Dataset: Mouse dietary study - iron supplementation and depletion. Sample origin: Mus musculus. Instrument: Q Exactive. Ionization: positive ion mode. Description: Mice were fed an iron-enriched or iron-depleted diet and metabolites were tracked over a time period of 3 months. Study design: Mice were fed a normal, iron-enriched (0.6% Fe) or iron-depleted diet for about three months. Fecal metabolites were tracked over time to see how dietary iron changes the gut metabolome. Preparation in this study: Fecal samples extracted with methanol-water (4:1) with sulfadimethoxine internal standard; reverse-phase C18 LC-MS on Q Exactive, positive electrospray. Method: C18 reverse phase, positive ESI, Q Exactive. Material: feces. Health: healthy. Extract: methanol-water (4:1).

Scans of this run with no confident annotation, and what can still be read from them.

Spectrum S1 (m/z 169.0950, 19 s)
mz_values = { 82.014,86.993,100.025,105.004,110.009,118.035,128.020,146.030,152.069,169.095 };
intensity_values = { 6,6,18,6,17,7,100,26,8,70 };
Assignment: Probably not a sample metabolite as such: magnesium adduct ion, MgC7H15NO2+.

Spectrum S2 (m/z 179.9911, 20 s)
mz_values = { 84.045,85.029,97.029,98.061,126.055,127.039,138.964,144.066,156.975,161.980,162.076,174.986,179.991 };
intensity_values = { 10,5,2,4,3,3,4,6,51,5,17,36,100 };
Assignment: No formula scored well. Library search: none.

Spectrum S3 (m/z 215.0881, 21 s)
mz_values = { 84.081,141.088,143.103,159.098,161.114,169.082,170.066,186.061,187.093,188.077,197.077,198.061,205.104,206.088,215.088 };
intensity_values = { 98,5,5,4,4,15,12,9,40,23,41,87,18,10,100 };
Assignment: Precursor loses NH3 to 198.061, H2O to 197.077, HCN to 188.077, CO to 187.093. No formula scored well. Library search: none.

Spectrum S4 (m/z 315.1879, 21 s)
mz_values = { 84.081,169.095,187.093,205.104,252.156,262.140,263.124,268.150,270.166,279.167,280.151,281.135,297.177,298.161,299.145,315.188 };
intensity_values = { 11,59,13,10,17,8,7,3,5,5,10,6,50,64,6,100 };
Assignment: Precursor loses NH3 to 298.161, H2O to 297.177, H2O + NH3 to 280.151. Small ions: 84.081 C5H10N+. Commonly read as 84.081 (lysine or pipecolate immonium), though other structures fit. No formula scored well. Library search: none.

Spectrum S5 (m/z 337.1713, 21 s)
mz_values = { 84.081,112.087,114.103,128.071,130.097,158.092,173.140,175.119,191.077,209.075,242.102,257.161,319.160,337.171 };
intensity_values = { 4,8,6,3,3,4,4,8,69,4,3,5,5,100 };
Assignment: Precursor loses C6H10O5 to 175.119. Small ions: 173.140 C7H17N4O+, 158.092 C6H12N3O2+, 114.103 C5H12N3+, 112.087 C5H10N3+, 84.081 C5H10N+. No formula scored well. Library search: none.

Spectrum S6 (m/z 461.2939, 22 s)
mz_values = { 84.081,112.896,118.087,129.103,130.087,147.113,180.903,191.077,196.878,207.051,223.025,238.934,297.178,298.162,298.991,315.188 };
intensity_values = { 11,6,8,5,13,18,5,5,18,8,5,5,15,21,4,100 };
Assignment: Small ions: 147.113 C6H15N2O2+, 130.087 C6H12NO2+, 129.103 C6H13N2O+, 118.087 C5H12NO2+, 84.081 C5H10N+. No formula scored well. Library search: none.

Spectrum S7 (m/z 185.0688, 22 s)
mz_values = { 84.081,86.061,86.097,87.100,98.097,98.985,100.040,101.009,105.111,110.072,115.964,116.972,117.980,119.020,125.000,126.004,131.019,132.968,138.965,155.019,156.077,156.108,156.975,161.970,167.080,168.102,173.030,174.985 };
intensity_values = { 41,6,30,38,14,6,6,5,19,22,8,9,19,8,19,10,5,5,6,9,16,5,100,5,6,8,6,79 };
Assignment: Small ions: 110.072 C5H8N3+, 100.040 C4H6NO2+, 86.061 C4H8NO+. Commonly read as 110.072 (histidine immonium), though other structures fit. No formula scored well. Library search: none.

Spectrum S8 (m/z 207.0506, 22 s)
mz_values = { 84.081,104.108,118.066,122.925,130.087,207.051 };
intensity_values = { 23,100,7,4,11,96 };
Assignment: No formula scored well. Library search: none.

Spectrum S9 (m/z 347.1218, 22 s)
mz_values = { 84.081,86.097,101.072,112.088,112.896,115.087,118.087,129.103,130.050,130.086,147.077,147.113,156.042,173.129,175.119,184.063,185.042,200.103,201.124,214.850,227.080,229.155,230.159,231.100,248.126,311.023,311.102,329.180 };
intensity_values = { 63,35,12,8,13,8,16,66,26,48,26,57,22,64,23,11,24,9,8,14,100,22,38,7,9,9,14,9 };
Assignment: Precursor loses 2 H2O to 311.102. Small ions: 147.113 C6H15N2O2+, 147.077 C5H11N2O3+, 130.050 C5H8NO3+, 129.103 C6H13N2O+, 118.087 C5H12NO2+, 115.087 C5H11N2O+, 101.072 C4H9N2O+, 86.097 C5H12N+, 84.081 C5H10N+. Commonly read as 86.097 (leucine or isoleucine immonium), 84.081 (lysine or pipecolate immonium), though other structures fit. Formula candidates: C15H20N2NaO6+ (79% of fragment height). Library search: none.

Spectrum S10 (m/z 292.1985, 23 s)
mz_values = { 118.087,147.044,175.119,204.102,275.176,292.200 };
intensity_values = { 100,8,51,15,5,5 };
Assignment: Small ions: 118.087 C5H12NO2+. No formula scored well. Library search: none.

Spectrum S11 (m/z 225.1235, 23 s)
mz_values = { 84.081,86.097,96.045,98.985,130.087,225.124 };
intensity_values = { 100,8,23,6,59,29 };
label = ["C5H10N+","C5H12N+","C5H6NO+","","C6H12NO2+ loss of C5H5NO","C11H17N2O3+ precursor"]
Assignment: Ion formula C11H17N2O3+; adduct and structure open.
Chance of each structure: 2-amino-6-(3-hydroxypyridin-1-ium-1-yl)hexanoic acid, NC(CCCC[n+]1cccc(O)c1)C(=O)O as [M]+ 0.30; NC(CCCCn1ccc(=O)cc1)C(=O)O as [M+H]+ (in silico) 0.04; none of these 0.66

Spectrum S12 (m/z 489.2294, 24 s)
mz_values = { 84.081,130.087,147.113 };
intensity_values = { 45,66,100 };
label = ["C5H10N+","C6H12NO2+","C6H15N2O2+"]
Assignment: Ion formula probably C18H37N2O13+. Another ion of the same compound would help confirm this.

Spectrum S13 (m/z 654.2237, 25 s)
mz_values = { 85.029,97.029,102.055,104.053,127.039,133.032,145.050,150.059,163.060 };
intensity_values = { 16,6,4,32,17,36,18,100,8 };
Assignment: Small ions: 127.039 C6H7O3+, 97.029 C5H5O2+, 85.029 C4H5O2+. No formula scored well. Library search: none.

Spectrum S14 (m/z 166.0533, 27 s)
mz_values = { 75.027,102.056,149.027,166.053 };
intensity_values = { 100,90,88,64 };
label = ["C3H7S+ loss of C2H5NO3","C4H8NO2+ (piece *CCC(N)C(=O)O)","C5H9O3S+ loss of NH3","C5H12NO3S+ precursor"]
Assignment: Likely Methionine sulfoxide, C[S+]([O-])CCC(N)C(=O)O (C5H11NO3S, [M+H]+).
Chance of each structure for C5H11NO3S [M+H]+: Methionine sulfoxide, C[S+]([O-])CCC(N)C(=O)O 0.87; none of these 0.13

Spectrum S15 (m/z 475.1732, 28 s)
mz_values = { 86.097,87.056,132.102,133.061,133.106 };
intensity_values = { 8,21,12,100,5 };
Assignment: Small ions: 132.102 C6H14NO2+, 87.056 C3H7N2O+, 86.097 C5H12N+. No formula scored well. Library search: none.
